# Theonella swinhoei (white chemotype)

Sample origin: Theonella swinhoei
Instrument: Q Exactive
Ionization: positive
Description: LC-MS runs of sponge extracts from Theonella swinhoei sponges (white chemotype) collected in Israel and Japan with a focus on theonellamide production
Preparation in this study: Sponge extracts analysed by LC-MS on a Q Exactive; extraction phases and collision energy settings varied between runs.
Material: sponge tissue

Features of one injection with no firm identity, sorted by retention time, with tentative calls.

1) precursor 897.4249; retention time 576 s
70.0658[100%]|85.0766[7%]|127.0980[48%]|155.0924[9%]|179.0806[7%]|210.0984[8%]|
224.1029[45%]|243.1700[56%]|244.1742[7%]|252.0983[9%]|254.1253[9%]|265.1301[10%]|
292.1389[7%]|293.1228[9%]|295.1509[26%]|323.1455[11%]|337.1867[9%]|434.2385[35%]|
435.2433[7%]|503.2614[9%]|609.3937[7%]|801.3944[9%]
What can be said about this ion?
Fragments with one fitting formula: 127.0980 C5H11N4+, 85.0766 C4H9N2+, 70.0658 C4H8N+. Often a marker: 70.0658 (proline immonium); isomers are possible.

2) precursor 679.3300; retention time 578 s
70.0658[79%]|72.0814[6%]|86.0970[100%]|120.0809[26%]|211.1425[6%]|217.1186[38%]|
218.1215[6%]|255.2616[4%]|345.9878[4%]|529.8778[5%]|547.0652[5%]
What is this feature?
Fragments with one fitting formula: 120.0809 C8H10N+, 86.0970 C5H12N+, 72.0814 C4H10N+, 70.0658 C4H8N+. Often a marker: 120.0809 (phenylalanine immonium), 86.0970 (leucine or isoleucine immonium), 70.0658 (proline immonium); isomers are possible.

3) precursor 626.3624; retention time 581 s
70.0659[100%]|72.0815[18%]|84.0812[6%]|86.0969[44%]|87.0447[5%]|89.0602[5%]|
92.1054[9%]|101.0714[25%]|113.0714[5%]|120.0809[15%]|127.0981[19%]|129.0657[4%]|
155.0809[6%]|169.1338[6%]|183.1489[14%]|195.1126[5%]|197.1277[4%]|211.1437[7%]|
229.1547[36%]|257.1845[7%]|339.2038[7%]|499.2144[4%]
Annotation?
Fragments with one fitting formula: 127.0981 C5H11N4+, 120.0809 C8H10N+, 101.0714 C4H9N2O+, 86.0969 C5H12N+, 84.0812 C5H10N+, 72.0815 C4H10N+, 70.0659 C4H8N+. Often a marker: 120.0809 (phenylalanine immonium), 86.0969 (leucine or isoleucine immonium), 70.0659 (proline immonium); isomers are possible.

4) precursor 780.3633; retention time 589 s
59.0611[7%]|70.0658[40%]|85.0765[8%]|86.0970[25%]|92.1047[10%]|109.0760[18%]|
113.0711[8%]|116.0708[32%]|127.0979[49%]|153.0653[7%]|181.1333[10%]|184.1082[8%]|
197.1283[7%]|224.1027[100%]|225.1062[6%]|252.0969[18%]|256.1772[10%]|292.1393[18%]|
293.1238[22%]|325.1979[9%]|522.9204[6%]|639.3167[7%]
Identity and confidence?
Fragments with one fitting formula: 127.0979 C5H11N4+, 116.0708 C5H10NO2+, 113.0711 C5H9N2O+, 109.0760 C6H9N2+, 86.0970 C5H12N+, 85.0765 C4H9N2+, 70.0658 C4H8N+, 59.0611 C2H7N2+. Often a marker: 86.0970 (leucine or isoleucine immonium), 70.0658 (proline immonium); isomers are possible.

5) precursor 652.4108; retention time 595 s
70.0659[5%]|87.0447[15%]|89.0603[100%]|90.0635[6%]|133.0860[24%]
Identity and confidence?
Likely HO-PEG14-OH, OCCOCCOCCOCCOCCOCCOCCOCCOCCOCCOCCOCCOCCOCCO (C28H58O15, [M+NH4]+). Likely class: Organooxygen compounds.
Chance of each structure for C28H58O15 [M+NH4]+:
  HO-PEG14-OH, OCCOCCOCCOCCOCCOCCOCCOCCOCCOCCOCCOCCOCCOCCO: 0.85
  something else: 0.15
Peak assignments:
  87.0447 C4H7O2+
  89.0603 C4H9O2+ (*CCOCCO)
  133.0860 C6H13O3+ (*CCOCCOCCO)

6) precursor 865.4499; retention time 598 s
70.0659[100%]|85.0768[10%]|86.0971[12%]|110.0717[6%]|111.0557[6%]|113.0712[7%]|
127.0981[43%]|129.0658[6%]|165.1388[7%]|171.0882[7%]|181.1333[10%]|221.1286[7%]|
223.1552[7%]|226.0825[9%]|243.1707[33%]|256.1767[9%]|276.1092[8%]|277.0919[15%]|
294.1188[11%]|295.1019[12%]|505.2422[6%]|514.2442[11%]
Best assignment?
Fragments with one fitting formula: 171.0882 C6H11N4O2+, 165.1388 C10H17N2+, 129.0658 C5H9N2O2+, 127.0981 C5H11N4+, 113.0712 C5H9N2O+, 111.0557 C5H7N2O+, 110.0717 C5H8N3+, 86.0971 C5H12N+, 85.0768 C4H9N2+, 70.0659 C4H8N+. Often a marker: 70.0659 (proline immonium); isomers are possible.

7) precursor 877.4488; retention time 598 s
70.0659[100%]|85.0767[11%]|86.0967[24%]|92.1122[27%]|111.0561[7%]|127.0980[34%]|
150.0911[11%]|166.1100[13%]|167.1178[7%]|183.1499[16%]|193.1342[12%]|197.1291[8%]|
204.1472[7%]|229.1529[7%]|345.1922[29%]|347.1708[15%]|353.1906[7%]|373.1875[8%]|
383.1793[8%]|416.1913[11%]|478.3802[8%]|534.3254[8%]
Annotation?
Fragments with one fitting formula: 127.0980 C5H11N4+, 111.0561 C5H7N2O+, 86.0967 C5H12N+, 85.0767 C4H9N2+, 70.0659 C4H8N+. Often a marker: 86.0967 (leucine or isoleucine immonium), 70.0659 (proline immonium); isomers are possible.

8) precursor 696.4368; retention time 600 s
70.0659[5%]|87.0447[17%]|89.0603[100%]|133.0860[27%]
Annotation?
Likely HO-PEG15-OH, OCCOCCOCCOCCOCCOCCOCCOCCOCCOCCOCCOCCOCCOCCOCCO (C30H62O16, [M+NH4]+). Likely class: Organooxygen compounds.
Chance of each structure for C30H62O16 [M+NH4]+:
  HO-PEG15-OH, OCCOCCOCCOCCOCCOCCOCCOCCOCCOCCOCCOCCOCCOCCOCCO: 0.88
  something else: 0.12
Peak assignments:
  87.0447 C4H7O2+
  89.0603 C4H9O2+ (*CCOCCO)
  133.0860 C6H13O3+ (*CCOCCOCCO)

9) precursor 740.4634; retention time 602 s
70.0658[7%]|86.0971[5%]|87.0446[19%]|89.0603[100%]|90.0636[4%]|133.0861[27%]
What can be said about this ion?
Likely HO-PEG16-OH, OCCOCCOCCOCCOCCOCCOCCOCCOCCOCCOCCOCCOCCOCCOCCOCCO (C32H66O17, [M+NH4]+).
Chance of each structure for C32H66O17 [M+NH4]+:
  HO-PEG16-OH, OCCOCCOCCOCCOCCOCCOCCOCCOCCOCCOCCOCCOCCOCCOCCOCCO: 0.83
  something else: 0.17
Peak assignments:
  87.0446 C4H7O2+
  89.0603 C4H9O2+ (*CCOCCO)
  133.0861 C6H13O3+ (*CCOCCOCCO)

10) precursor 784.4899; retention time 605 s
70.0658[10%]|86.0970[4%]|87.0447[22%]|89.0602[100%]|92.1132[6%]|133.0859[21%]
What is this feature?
Likely HO-PEG17-OH, OCCOCCOCCOCCOCCOCCOCCOCCOCCOCCOCCOCCOCCOCCOCCOCCOCCO (C34H70O18, [M+NH4]+). Likely class: Organooxygen compounds.
Chance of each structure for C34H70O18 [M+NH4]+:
  HO-PEG17-OH, OCCOCCOCCOCCOCCOCCOCCOCCOCCOCCOCCOCCOCCOCCOCCOCCOCCO: 0.84
  something else: 0.16
Peak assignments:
  87.0447 C4H7O2+
  89.0602 C4H9O2+ (*CCOCCO)
  133.0859 C6H13O3+ (*CCOCCOCCO)

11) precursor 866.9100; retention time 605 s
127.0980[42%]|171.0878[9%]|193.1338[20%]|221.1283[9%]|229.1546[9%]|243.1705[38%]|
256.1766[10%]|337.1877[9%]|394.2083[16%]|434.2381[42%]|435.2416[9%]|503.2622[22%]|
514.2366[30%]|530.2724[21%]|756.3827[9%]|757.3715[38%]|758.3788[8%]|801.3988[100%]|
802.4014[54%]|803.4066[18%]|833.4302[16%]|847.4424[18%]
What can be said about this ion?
Fragments with one fitting formula: 171.0878 C6H11N4O2+, 127.0980 C5H11N4+.

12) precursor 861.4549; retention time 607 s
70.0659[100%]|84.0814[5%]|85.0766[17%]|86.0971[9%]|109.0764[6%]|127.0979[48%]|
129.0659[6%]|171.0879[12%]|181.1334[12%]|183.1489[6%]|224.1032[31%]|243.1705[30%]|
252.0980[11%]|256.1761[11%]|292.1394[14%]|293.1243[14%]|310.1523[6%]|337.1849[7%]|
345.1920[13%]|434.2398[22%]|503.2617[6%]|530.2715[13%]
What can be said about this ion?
Fragments with one fitting formula: 171.0879 C6H11N4O2+, 129.0659 C5H9N2O2+, 127.0979 C5H11N4+, 109.0764 C6H9N2+, 86.0971 C5H12N+, 85.0766 C4H9N2+, 84.0814 C5H10N+, 70.0659 C4H8N+. Often a marker: 70.0659 (proline immonium); isomers are possible.

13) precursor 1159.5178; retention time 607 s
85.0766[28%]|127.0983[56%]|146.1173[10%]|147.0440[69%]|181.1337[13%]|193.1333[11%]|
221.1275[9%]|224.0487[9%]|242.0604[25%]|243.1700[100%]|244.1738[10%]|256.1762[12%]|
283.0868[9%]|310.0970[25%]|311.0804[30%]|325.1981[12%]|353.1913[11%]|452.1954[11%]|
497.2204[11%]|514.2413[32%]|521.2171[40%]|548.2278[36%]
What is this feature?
Fragments with one fitting formula: 127.0983 C5H11N4+, 85.0766 C4H9N2+.

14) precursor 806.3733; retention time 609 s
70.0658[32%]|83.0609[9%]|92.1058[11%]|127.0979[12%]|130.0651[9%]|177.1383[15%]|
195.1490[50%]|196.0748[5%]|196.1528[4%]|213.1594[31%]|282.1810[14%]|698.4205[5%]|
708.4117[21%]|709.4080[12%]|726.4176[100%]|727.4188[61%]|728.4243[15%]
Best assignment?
Precursor loses SO3 to 726.4176. Fragments with one fitting formula: 130.0651 C9H8N+, 127.0979 C5H11N4+, 83.0609 C4H7N2+, 70.0658 C4H8N+. Often a marker: 70.0658 (proline immonium); isomers are possible.

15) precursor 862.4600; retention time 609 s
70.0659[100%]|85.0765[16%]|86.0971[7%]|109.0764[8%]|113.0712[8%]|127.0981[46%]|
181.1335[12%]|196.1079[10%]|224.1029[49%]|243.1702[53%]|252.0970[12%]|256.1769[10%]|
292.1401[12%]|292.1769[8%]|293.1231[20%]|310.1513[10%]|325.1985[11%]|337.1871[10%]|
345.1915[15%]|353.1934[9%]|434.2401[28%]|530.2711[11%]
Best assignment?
Fragments with one fitting formula: 127.0981 C5H11N4+, 113.0712 C5H9N2O+, 109.0764 C6H9N2+, 86.0971 C5H12N+, 85.0765 C4H9N2+, 70.0659 C4H8N+. Often a marker: 70.0659 (proline immonium); isomers are possible.

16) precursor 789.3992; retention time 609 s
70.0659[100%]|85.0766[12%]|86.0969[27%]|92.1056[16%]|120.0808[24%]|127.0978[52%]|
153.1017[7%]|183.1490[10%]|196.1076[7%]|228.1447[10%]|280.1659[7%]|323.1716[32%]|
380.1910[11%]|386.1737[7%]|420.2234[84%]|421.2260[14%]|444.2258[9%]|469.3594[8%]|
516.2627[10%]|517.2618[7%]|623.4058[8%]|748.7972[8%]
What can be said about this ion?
Fragments with one fitting formula: 127.0978 C5H11N4+, 120.0808 C8H10N+, 86.0969 C5H12N+, 85.0766 C4H9N2+, 70.0659 C4H8N+. Often a marker: 120.0808 (phenylalanine immonium), 86.0969 (leucine or isoleucine immonium), 70.0659 (proline immonium); isomers are possible.

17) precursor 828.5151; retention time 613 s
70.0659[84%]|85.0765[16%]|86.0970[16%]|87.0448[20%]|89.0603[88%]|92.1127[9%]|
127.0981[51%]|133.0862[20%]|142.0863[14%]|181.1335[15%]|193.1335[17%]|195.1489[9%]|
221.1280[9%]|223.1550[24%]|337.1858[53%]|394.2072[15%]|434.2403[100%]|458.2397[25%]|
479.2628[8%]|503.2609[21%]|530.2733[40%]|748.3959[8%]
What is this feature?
Ion formula probably C36H78NO19+. Likely class: Organooxygen compounds. A better scan would help confirm this.
Peak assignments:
  87.0448 C4H7O2+
  89.0603 C4H9O2+
  133.0862 C6H13O3+
  223.1550 C10H23O5+
  337.1858 C15H29O8+
  394.2072 C17H32NO9+
  434.2403 C20H36NO9+

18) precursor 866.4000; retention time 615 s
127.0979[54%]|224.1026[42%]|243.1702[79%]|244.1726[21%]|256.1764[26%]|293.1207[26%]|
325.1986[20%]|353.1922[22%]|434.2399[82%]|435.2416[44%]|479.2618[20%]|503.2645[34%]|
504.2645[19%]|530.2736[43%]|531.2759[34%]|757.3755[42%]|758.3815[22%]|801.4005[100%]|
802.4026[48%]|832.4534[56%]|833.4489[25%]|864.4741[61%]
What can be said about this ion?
Fragments with one fitting formula: 127.0979 C5H11N4+.

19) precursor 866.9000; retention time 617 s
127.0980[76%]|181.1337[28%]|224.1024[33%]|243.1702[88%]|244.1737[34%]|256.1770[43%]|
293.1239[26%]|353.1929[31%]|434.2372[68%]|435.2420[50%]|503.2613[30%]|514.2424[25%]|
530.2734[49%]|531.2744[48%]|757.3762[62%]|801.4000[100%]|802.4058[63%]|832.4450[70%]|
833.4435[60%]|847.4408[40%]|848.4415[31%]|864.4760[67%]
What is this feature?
Fragments with one fitting formula: 127.0980 C5H11N4+.

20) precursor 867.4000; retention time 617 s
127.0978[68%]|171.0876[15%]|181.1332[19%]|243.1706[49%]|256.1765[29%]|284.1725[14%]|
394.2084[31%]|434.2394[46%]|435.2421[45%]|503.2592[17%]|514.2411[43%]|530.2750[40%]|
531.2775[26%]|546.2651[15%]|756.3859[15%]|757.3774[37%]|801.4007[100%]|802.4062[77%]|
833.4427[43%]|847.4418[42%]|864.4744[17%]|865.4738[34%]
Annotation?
Fragments with one fitting formula: 171.0876 C6H11N4O2+, 127.0978 C5H11N4+.

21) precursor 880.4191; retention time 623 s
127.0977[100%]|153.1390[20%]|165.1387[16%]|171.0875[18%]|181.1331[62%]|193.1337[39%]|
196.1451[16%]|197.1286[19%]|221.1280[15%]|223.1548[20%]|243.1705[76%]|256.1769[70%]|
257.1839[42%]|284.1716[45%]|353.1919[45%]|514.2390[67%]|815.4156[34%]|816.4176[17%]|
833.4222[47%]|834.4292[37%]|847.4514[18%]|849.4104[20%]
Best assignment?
Fragments with one fitting formula: 165.1387 C10H17N2+, 153.1390 C9H17N2+, 127.0977 C5H11N4+.

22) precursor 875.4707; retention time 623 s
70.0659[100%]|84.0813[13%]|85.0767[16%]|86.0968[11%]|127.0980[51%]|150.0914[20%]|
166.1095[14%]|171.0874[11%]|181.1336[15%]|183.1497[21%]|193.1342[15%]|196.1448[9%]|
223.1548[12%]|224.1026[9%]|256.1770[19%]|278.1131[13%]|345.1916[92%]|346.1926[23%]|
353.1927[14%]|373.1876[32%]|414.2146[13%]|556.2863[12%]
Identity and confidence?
Fragments with one fitting formula: 166.1095 C7H12N5+, 127.0980 C5H11N4+, 86.0968 C5H12N+, 85.0767 C4H9N2+, 84.0813 C5H10N+, 70.0659 C4H8N+. Often a marker: 70.0659 (proline immonium); isomers are possible.
